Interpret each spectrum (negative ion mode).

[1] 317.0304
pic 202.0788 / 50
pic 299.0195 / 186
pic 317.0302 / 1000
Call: Composition C15H9O8-; not identified further. Class: Anthracenes. Confidence 1.00.

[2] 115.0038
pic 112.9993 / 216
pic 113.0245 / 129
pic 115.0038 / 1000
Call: Composition C4H3O4-; not identified further. A better scan would help confirm this.

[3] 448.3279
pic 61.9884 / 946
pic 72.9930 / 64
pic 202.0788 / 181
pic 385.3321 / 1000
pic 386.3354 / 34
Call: Ranked ion formulas (unconfirmed): C23H46NO7- (93% of fragment height). Low-mass fragments fit 72.9930 C2HO3-.

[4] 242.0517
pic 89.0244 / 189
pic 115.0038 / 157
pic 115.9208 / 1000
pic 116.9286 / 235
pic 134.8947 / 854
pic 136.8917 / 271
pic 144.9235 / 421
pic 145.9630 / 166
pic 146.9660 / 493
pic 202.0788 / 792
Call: Likely inorganic or metal-containing ion. Confidence 0.65.

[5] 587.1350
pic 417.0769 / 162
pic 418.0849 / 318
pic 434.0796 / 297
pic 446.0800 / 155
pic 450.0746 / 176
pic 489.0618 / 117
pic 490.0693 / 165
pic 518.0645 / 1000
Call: C35H23O9-; most likely C35H24O9 as [M-H]-. No structure assigned. Confidence 0.89.
Peak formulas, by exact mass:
450.0746 C27H14O7-•
434.0796 C27H14O6-•
418.0849 C27H14O5-•

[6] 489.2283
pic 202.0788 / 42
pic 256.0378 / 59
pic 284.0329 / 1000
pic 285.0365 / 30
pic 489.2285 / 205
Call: Tentative composition C30H33O6-. Confidence 0.84.
Peak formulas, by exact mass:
489.2285 precursor
284.0329 C15H8O6-•
Structure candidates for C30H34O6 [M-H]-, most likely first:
0.28 CC(C)=CCCC(C)=CCCC(C)=CCC12Oc3cc(O)cc(O)c3C(=O)C1Oc1cc(O)ccc12
0.72 not listed

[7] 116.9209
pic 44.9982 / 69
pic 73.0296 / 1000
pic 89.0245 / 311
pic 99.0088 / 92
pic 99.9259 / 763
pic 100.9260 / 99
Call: No confident match or formula.

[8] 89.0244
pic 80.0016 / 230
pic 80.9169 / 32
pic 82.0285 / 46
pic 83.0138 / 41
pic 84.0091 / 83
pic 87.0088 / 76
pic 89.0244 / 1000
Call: Tentative composition C3H5O3-.

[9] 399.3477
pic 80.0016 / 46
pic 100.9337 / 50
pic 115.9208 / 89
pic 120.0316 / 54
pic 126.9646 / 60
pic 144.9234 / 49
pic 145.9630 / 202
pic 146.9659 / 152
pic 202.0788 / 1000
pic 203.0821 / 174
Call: Tentative composition C24H47O4-.

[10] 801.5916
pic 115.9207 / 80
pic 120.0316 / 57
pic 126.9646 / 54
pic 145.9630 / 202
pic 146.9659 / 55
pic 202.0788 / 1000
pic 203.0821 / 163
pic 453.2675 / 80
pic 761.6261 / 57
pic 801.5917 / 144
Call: Composition C44H82NO11-; not identified further. Class: Sphingolipids. The selected precursor is its M+1 isotope peak. Confidence 0.94.

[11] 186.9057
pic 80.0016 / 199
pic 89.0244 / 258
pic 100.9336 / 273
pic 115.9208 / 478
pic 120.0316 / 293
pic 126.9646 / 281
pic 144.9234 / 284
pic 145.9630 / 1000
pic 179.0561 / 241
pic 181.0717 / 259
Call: Likely inorganic or metal-containing ion. Confidence 0.80.

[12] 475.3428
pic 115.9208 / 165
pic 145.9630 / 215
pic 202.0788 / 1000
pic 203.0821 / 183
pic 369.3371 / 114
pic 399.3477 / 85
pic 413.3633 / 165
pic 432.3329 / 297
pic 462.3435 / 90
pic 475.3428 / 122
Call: Tentative composition C29H47O5-.

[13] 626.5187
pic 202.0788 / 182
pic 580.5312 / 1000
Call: Likely inorganic or metal-containing ion. Confidence 0.80.

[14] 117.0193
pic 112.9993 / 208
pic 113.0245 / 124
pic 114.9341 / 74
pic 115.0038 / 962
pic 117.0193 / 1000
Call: C4H5O4-; most likely C4H6O4 as [M-H]-. No structure assigned.

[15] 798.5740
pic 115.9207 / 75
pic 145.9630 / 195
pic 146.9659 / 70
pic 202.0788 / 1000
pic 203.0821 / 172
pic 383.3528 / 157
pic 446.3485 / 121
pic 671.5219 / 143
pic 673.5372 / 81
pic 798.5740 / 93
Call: Composition C44H80NO11-; not identified further. A better scan would help confirm this. Confidence 0.96.
Peak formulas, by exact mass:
798.5740 precursor
446.3485 C24H48NO6-
383.3528 C24H47O3-
